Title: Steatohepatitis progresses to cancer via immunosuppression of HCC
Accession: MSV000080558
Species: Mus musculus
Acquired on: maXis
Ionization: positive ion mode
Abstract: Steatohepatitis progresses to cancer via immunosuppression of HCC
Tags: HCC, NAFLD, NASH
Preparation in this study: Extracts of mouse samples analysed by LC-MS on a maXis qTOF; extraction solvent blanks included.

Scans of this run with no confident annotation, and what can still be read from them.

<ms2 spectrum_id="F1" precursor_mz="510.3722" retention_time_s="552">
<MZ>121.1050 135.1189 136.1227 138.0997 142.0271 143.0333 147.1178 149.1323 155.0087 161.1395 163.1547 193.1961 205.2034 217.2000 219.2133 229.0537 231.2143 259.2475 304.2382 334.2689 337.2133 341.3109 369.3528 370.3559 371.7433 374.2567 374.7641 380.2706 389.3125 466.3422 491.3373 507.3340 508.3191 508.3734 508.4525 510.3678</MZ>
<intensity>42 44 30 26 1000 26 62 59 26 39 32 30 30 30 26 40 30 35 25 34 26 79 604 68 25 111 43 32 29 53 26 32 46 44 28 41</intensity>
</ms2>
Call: [M+H]+ of C29H52NO4P; probably CC(C)CCCC(C)C1CCC2C3CC=C4CC(OP(=O)(O)OCCN)CCC4(C)C3CCC12C or a near isomer. Likely class: Steroids and steroid derivatives. (p = 0.73).
Assigned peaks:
142.0271: C2H9NO4P+
147.1178: C11H15+
149.1323: C11H17+
369.3528: C27H45+
466.3422: C27H49NO3P+ (loss of C2H4O)
510.3678: C29H53NO4P+ precursor
Possible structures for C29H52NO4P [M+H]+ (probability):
34% CC(C)CCCC(C)C1CCC2C3CC=C4CC(OP(=O)(O)OCCN)CCC4(C)C3CCC12C
66% not listed

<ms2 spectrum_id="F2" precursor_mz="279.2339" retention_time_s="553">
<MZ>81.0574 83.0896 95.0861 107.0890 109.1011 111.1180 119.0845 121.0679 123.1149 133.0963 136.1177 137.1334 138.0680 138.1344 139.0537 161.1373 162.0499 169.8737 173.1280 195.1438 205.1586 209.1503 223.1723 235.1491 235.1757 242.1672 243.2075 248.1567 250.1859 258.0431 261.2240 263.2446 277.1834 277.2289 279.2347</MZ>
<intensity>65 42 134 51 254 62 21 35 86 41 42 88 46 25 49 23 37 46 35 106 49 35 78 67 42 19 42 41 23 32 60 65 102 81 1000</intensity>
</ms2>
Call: Tentative composition C18H31O2+.

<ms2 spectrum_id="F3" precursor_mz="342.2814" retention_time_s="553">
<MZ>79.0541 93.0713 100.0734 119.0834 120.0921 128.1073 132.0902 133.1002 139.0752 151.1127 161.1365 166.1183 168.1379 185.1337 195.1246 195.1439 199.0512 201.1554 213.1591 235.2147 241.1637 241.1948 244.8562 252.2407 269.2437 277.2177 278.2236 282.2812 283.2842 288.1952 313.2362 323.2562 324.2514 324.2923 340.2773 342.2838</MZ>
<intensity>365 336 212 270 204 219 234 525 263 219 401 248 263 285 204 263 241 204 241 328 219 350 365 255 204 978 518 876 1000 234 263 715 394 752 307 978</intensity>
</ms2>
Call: Tentative composition C23H36NO+. A better scan would help confirm this. Much of the strong signal is not assigned to this ion.

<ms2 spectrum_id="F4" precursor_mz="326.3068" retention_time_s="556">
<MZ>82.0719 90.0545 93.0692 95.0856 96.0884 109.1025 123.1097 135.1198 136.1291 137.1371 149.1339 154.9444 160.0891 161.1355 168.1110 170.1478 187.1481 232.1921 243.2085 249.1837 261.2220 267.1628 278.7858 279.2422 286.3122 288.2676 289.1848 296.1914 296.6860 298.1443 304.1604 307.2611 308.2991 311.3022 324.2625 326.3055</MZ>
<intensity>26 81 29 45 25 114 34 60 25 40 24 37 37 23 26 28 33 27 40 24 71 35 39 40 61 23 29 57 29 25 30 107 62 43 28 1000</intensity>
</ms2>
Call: Composition C20H40NO2+; not identified further.

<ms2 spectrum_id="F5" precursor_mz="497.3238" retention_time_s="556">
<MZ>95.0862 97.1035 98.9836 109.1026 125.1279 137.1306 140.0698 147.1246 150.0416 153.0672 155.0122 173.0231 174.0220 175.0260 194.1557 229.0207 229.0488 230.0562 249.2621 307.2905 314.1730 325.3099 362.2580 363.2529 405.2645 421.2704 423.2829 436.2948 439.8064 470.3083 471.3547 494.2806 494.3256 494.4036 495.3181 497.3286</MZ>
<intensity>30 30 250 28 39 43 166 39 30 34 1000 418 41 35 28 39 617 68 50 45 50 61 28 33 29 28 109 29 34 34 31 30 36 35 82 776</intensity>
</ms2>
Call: Composition C24H50O8P+; not identified further.

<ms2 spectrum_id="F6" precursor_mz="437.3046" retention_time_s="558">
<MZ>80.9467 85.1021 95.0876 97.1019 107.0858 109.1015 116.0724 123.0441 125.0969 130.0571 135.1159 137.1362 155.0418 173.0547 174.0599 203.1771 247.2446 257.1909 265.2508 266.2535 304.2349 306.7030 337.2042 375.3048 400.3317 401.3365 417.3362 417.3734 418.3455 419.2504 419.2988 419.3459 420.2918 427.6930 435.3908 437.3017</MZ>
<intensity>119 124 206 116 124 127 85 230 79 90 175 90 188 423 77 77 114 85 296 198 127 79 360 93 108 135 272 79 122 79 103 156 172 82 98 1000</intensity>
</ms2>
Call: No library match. Formula: undetermined. Fragments with one fitting formula: 116.0724 C5H10NO2+, 109.1015 C8H13+, 107.0858 C8H11+, 97.1019 C7H13+, 85.1021 C6H13+.

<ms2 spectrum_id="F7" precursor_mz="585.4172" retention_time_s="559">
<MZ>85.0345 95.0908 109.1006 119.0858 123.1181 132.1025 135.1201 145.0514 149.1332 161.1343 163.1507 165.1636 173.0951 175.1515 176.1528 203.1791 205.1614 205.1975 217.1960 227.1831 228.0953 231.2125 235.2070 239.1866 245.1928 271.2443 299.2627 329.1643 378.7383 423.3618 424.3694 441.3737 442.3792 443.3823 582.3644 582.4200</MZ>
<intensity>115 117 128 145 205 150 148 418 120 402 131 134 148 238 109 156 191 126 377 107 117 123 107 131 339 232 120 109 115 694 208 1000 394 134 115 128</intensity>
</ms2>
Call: Tentative composition C36H57O6+. (p = 0.86).
Assigned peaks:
109.1006: C8H13+
119.0858: C9H11+
123.1181: C9H15+
145.0514: C6H9O4+
149.1332: C11H17+
161.1343: C12H17+
165.1636: C12H21+
203.1791: C15H23+
205.1975: C15H25+
217.1960: C16H25+
231.2125: C17H27+
235.2070: C16H27O+
245.1928: C17H25O+
271.2443: C20H31+
423.3618: C30H47O+
441.3737: C30H49O2+

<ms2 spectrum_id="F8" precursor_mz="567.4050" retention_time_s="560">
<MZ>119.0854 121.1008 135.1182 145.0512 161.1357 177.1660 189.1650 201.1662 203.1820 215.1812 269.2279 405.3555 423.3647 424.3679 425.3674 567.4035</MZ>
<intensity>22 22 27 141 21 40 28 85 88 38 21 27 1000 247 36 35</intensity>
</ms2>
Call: Tentative composition C36H55O5+. Likely class: Prenol lipids. (p = 0.88).
Assigned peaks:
145.0512: C6H9O4+
177.1660: C13H21+
201.1662: C15H21+
203.1820: C15H23+
423.3647: C30H47O+
567.4035: C36H55O5+ precursor
Possible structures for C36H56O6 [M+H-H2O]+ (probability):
14% CC1=C(O)C(=O)CC(OC2CC(C)(C)CC3C4=CCC5C6(C)CCC(O)C(C)(CO)C6CCC5(C)C4(C)CCC23C)O1
86% not listed

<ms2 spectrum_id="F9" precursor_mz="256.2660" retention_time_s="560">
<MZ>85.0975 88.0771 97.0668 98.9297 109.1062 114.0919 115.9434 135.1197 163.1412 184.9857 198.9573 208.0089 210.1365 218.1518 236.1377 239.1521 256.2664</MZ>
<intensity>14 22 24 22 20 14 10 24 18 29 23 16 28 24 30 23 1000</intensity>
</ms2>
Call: Composition C16H34NO+; not identified further. A better scan would help confirm this.

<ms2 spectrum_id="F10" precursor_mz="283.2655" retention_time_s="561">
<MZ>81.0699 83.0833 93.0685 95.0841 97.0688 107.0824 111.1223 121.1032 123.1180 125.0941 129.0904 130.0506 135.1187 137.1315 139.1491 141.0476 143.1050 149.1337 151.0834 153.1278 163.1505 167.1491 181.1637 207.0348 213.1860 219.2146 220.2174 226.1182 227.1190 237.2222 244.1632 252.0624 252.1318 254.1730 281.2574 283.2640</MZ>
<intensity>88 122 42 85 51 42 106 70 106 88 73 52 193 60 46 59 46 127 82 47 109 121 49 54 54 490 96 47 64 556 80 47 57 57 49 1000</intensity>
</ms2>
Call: Probably FA 16:1 ethyl ester, C18H34O2, as [M+H]+.

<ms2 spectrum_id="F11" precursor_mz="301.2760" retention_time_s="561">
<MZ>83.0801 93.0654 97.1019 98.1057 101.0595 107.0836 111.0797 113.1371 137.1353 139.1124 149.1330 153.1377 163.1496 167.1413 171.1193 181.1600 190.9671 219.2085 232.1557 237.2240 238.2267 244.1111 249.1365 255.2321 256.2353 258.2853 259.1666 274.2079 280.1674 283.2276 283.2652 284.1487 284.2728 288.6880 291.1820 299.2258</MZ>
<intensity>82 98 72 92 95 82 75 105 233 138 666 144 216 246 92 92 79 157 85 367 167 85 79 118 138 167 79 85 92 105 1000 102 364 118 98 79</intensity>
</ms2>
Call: Tentative composition C18H37O3+. Likely class: Fatty Acyls. (p = 0.87).
Assigned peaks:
97.1019: C7H13+
101.0595: C5H9O2+
111.0797: C7H11O+
139.1124: C9H15O+
149.1330: C11H17+
163.1496: C12H19+
237.2240: C16H29O+ (loss of C2H8O2)
255.2321: C16H31O2+ (loss of C2H6O)
283.2652: C18H35O2+ (loss of H2O)

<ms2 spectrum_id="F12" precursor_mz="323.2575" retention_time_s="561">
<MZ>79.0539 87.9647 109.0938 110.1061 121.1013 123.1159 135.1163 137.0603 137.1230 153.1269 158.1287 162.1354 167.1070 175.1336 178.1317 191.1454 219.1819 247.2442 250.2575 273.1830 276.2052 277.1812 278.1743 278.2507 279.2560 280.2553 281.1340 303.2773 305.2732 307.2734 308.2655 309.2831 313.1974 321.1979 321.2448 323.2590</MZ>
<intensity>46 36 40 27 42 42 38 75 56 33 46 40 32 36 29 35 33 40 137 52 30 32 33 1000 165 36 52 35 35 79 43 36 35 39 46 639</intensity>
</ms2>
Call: Tentative composition C18H36NaO3+. This ion alone may not settle the call. Much of the strong signal is not assigned to this ion.

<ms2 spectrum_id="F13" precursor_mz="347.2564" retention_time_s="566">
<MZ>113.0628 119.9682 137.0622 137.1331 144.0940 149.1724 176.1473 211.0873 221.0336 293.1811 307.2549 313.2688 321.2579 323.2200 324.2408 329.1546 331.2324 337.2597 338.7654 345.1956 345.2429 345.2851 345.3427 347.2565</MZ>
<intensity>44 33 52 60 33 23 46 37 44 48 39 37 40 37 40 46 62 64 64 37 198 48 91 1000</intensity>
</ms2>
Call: Tentative composition C22H35O3+. A better scan would help confirm this.

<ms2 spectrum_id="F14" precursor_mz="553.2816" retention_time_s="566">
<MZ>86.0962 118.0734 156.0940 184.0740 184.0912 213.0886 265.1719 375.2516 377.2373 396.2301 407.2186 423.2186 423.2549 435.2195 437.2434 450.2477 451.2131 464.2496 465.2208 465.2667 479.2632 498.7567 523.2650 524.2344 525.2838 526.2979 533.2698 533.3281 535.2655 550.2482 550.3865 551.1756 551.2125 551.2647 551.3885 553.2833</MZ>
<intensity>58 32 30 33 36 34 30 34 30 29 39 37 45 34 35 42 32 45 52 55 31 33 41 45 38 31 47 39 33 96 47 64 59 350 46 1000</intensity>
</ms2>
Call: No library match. Formula: undetermined. Fragments with one fitting formula: 86.0962 C5H12N+.

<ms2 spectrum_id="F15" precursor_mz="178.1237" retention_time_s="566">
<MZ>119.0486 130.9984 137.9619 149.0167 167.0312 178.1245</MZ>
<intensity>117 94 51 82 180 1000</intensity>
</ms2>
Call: Tentative composition C11H16NO+.
